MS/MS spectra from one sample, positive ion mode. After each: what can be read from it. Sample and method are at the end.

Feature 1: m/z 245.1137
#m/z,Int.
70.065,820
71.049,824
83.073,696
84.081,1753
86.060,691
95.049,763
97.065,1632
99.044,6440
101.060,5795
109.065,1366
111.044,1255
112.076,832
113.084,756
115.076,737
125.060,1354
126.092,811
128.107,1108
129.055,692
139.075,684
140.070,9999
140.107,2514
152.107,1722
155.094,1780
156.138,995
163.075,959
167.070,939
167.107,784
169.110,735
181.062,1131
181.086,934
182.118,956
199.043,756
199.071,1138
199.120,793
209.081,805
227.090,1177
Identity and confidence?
Ion formula probably C10H17N2O5+. Another ion of the same compound would help confirm this. tR 168 s.
Assigned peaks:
70.065 C4H8N+
71.049 C4H7O+
84.081 C5H10N+
86.060 C4H8NO+
95.049 C6H7O+
97.065 C6H9O+
99.044 C5H7O2+
101.060 C5H9O2+
109.065 C7H9O+
111.044 C6H7O2+
112.076 C6H10NO+
115.076 C6H11O2+
125.060 C7H9O2+
126.092 C7H12NO+
128.107 C7H14NO+
129.055 C6H9O3+
139.075 C8H11O2+
140.070 C7H10NO2+
140.107 C8H14NO+
152.107 C9H14NO+
167.070 C9H11O3+
181.062 C8H9N2O3+
199.071 C8H11N2O4+

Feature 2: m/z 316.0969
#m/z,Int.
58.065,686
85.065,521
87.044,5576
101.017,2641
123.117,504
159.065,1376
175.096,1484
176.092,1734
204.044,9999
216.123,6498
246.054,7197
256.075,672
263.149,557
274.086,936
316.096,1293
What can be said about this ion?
Small ions: 123.117 C9H15+, 87.044 C4H7O2+, 58.065 C3H8N+. Candidate ion formulas, none certain: C12H18N3O5S+ 0.33. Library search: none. tR 169 s.

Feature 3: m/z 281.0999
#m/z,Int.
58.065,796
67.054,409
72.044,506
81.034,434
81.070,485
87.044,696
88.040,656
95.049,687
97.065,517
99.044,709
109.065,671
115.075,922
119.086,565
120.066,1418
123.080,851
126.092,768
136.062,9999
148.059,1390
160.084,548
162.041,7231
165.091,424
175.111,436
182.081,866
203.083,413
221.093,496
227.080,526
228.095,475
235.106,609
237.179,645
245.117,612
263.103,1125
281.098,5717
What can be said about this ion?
C10H13N6O4+; most likely C10H12N6O4 as [M+H]+. No structure assigned. A better scan would help confirm this. tR 170 s.
Structure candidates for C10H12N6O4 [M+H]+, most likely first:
3-hydroxy-2-(7H-purin-6-ylcarbamoylamino)butanoic acid, CC(O)C(NC(=O)Nc1ncnc2nc[nH]c12)C(=O)O: 0.31
other: 0.69
Assigned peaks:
58.065 C3H8N+
67.054 C5H7+
72.044 C3H6NO+
81.034 C5H5O+
81.070 C6H9+
87.044 C4H7O2+
88.040 C3H6NO2+
95.049 C6H7O+
97.065 C6H9O+
99.044 C5H7O2+
115.075 C6H11O2+
120.066 C4H10NO3+
126.092 C7H12NO+
136.062 C5H6N5+
162.041 C6H4N5O+
281.098 precursor

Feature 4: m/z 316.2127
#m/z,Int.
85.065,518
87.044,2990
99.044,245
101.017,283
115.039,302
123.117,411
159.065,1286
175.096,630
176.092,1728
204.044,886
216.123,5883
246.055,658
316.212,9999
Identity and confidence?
Tentatively COC(=O)CCC(=O)OCCN1C(C)(C)CC(O)CC1(C)C (C16H29NO5, [M+H]+). tR 171 s.
Structure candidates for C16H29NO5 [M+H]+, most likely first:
COC(=O)CCC(=O)OCCN1C(C)(C)CC(O)CC1(C)C: 0.61
C=C(CC(=O)OC)OOCCN1C(C)(C)CC(O)CC1(C)C: 0.06
COC(=O)CCC(=O)OCCN1C(C)(C)CCC(O)C1(C)C: 0.03
other: 0.30
Assigned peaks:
85.065 C5H9O+
87.044 C4H7O2+
99.044 C5H7O2+
115.039 C5H7O3+
123.117 C9H15+
159.065 C7H11O4+
175.096 C8H15O4+
176.092 C7H14NO4+
216.123 C10H18NO4+
316.212 precursor

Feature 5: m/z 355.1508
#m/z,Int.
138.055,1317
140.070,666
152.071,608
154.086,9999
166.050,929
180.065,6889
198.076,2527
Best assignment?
C16H23N2O7+; most likely C16H22N2O7 as [M+H]+. No structure assigned. A better scan would help confirm this. tR 171 s.
Assigned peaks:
138.055 C7H8NO2+
140.070 C7H10NO2+
152.071 C8H10NO2+
154.086 C8H12NO2+
166.050 C8H8NO3+
180.065 C9H10NO3+
198.076 C9H12NO4+

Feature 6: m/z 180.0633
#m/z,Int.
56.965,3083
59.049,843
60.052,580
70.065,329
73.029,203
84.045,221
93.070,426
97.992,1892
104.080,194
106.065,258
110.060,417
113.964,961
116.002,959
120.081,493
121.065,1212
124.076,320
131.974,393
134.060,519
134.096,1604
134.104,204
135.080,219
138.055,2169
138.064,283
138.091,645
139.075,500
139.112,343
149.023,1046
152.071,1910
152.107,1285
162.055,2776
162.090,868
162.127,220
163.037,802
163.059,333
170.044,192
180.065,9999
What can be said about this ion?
Losses from the precursor: NH3 to 163.037. Small ions: 84.045 C4H6NO+, 73.029 C3H5O2+, 70.065 C4H8N+, 59.049 C3H7O+. No formula scored well. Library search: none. tR 173 s.

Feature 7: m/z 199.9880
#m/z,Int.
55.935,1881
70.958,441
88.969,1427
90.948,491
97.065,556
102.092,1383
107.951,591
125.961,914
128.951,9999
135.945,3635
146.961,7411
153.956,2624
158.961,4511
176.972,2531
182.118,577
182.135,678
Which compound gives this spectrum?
Likely inorganic or metal-containing ion. tR 174 s.

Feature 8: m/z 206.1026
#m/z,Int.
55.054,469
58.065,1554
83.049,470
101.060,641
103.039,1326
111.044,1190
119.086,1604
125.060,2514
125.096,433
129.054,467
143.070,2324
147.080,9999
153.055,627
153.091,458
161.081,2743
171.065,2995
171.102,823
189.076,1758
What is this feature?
C8H16NO5+; most likely C8H12O5 as [M+NH4]+. No structure assigned. tR 174 s.
Assigned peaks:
55.054 C4H7+
83.049 C5H7O+
101.060 C5H9O2+
103.039 C4H7O3+
111.044 C6H7O2+
125.060 C7H9O2+
129.054 C6H9O3+
143.070 C7H11O3+
153.055 C8H9O3+
161.081 C7H13O4+
171.065 C8H11O4+
189.076 C8H13O5+

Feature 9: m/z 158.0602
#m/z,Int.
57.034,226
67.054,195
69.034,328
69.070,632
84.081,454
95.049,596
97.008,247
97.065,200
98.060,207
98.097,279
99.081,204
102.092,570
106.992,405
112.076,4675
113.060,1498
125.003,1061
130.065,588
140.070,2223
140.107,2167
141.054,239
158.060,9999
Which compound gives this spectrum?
Ion formula probably C10H8NO+. Another ion of the same compound would help confirm this. tR 176 s.

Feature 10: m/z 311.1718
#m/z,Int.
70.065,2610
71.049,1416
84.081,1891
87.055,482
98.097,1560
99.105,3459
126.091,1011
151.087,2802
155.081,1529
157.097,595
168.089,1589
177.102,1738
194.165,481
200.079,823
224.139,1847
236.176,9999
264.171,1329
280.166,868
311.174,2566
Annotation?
Small ions: 98.097 C6H12N+, 84.081 C5H10N+, 70.065 C4H8N+. Possible markers: 84.081 (lysine or pipecolate immonium), 70.065 (proline immonium). Candidate ion formulas, none certain: C14H23N4O4+ 0.29. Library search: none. tR 176 s.

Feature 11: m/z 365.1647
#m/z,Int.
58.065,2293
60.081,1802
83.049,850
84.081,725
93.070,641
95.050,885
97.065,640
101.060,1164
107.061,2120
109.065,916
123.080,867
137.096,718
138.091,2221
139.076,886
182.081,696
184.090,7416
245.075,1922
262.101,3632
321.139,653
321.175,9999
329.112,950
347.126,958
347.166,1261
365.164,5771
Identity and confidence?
Losses from the precursor: CO2 to 321.175. Small ions: 109.065 C7H9O+, 101.060 C5H9O2+, 95.050 C6H7O+, 93.070 C7H9+, 84.081 C5H10N+, 60.081 C3H10N+, 58.065 C3H8N+. No formula scored well. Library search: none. tR 178 s.

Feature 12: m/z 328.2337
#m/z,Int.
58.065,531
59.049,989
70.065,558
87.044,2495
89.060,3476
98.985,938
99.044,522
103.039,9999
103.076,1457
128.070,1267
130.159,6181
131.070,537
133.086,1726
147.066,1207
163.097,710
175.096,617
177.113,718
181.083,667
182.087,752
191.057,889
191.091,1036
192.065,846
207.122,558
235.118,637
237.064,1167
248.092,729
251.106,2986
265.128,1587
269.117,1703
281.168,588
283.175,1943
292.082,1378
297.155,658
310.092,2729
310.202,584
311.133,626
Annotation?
Ion formula probably C14H34NO7+. A better scan would help confirm this. tR 178 s.
Assigned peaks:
59.049 C3H7O+
87.044 C4H7O2+
89.060 C4H9O2+
99.044 C5H7O2+
103.039 C4H7O3+
103.076 C5H11O2+
131.070 C6H11O3+
133.086 C6H13O3+
147.066 C6H11O4+
163.097 C7H15O4+
175.096 C8H15O4+
177.113 C8H17O4+
283.175 C12H27O7+

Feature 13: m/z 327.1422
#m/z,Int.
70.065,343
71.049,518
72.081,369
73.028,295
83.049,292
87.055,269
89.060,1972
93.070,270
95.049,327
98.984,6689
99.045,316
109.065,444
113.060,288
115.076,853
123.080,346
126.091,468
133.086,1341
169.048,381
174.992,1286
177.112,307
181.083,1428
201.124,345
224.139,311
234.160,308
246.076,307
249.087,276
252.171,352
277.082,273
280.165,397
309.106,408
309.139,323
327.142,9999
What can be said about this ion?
C14H24NaO7+; most likely C14H24O7 as [M+Na]+. No structure assigned. tR 179 s.
Assigned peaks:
71.049 C4H7O+
73.028 C3H5O2+
83.049 C5H7O+
89.060 C4H9O2+
93.070 C7H9+
95.049 C6H7O+
99.045 C5H7O2+
109.065 C7H9O+
113.060 C6H9O2+
115.076 C6H11O2+
123.080 C8H11O+
133.086 C6H13O3+
169.048 C6H10NaO4+
177.112 C8H17O4+
181.083 C8H14NaO3+
327.142 precursor

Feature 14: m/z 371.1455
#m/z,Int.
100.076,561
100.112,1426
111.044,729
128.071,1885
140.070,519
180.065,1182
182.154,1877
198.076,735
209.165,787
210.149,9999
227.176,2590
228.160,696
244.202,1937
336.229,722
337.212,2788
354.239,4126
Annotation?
Ion formula probably C16H23N2O8+. A better scan would help confirm this. tR 181 s.
Assigned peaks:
100.076 C5H10NO+
100.112 C6H14N+
111.044 C6H7O2+
128.071 C6H10NO2+
140.070 C7H10NO2+
180.065 C9H10NO3+
182.154 C11H20NO+
198.076 C9H12NO4+
209.165 C12H21N2O+
210.149 C12H20NO2+

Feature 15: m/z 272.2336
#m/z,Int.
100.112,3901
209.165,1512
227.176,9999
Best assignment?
Losses from the precursor: C2H7N to 227.176. Small ions: 100.112 C6H14N+. Candidate ion formulas, none certain: C14H30N3O2+ 0.23. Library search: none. tR 184 s.

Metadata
Organism listed for the study: Cyanobacteria
Mass spectrometer: Q Exactive
Study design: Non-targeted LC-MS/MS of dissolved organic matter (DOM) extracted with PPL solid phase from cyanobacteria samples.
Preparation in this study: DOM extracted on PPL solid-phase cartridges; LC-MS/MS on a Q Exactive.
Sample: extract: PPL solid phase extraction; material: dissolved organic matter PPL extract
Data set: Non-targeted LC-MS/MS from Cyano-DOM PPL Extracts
